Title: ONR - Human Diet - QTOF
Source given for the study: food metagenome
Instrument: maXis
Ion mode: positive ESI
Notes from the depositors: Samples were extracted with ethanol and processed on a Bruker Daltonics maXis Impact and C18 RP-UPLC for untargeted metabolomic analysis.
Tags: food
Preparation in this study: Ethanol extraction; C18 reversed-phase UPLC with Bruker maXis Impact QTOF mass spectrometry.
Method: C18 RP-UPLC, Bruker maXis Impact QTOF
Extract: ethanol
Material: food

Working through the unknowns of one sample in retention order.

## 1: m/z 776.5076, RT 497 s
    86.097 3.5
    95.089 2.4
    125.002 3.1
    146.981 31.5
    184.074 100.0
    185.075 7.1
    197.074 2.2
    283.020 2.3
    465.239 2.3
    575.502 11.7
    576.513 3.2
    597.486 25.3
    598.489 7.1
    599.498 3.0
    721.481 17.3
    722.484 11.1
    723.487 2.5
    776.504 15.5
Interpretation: Probably PS 34:2;O, C40H74NO11P, as [M+H]+.

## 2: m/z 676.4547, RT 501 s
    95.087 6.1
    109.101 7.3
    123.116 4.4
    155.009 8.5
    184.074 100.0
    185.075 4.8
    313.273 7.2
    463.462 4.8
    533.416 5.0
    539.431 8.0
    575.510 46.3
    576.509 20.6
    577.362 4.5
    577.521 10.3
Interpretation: Best ion formula, uncertain: C35H67NO9P+. Another ion of the same compound would help confirm this.

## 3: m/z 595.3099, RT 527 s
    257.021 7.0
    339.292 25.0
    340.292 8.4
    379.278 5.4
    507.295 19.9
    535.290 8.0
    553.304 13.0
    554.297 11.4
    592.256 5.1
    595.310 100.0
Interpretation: Best ion formula, uncertain: C29H48NaO11+.

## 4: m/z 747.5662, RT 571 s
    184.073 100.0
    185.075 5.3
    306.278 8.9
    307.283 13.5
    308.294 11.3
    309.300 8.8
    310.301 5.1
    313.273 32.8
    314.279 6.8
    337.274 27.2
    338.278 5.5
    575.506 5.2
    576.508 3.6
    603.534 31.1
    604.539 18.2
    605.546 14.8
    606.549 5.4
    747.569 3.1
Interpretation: Best ion formula, uncertain: C40H80N2O8P+. Another ion of the same compound would help confirm this.

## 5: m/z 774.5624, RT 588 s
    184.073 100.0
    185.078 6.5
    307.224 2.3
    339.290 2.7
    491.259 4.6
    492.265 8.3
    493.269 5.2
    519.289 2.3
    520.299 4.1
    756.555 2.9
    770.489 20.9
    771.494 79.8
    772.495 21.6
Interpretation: Best ion formula, uncertain: C42H81NO9P+. A better scan would help confirm this. Much of the strong signal is not assigned to this ion.

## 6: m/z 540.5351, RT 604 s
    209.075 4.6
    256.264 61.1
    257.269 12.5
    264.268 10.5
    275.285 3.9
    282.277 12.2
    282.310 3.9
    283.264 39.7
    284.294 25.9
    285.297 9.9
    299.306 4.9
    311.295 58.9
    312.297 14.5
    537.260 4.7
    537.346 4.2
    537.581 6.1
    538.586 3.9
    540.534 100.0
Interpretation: Best ion formula, uncertain: C34H70NO3+. This spectrum alone may not be enough to confirm it.

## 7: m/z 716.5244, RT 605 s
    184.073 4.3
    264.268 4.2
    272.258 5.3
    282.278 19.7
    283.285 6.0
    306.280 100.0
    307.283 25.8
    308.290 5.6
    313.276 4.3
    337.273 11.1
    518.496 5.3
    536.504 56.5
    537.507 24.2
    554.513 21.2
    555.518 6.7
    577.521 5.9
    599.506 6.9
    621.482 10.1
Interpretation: Composition C39H75NO8P+; not identified further. A better scan would help confirm this.

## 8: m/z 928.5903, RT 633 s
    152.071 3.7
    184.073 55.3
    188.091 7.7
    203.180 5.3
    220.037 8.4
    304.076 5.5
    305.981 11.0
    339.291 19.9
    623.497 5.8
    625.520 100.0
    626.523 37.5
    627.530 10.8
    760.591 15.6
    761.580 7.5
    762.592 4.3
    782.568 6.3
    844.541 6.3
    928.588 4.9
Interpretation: Likely formula C49H86NO13P ([M+H]+, ion C49H87NO13P+).

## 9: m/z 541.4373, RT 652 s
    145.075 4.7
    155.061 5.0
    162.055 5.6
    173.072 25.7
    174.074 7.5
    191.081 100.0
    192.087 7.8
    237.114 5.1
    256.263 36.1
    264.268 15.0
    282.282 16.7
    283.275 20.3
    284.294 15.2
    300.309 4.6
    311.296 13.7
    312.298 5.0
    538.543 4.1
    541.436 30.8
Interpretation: Tentative formulas, best first: C34H57N2O3+ (48% of fragment height).

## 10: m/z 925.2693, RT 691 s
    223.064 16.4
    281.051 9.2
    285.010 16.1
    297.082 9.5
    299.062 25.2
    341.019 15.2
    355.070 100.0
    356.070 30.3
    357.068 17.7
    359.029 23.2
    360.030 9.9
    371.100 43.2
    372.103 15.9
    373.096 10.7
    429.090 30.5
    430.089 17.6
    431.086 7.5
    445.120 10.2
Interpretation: Likely siloxane background ion.

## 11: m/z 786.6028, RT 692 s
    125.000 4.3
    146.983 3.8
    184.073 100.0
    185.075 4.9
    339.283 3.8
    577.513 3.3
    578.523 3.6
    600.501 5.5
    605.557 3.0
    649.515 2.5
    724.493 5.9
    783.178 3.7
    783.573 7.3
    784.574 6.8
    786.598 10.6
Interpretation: Best ion formula, uncertain: C44H85NO8P+. Another ion of the same compound would help confirm this.

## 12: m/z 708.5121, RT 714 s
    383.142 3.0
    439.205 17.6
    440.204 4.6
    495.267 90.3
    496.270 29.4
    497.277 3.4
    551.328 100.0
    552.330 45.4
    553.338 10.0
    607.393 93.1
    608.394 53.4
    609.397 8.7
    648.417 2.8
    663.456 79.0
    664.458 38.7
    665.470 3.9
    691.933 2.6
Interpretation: Tentative formulas, best first: C44H71NO4P+ (54% of fragment height). Mass differences fit C2H7N to 663.456.
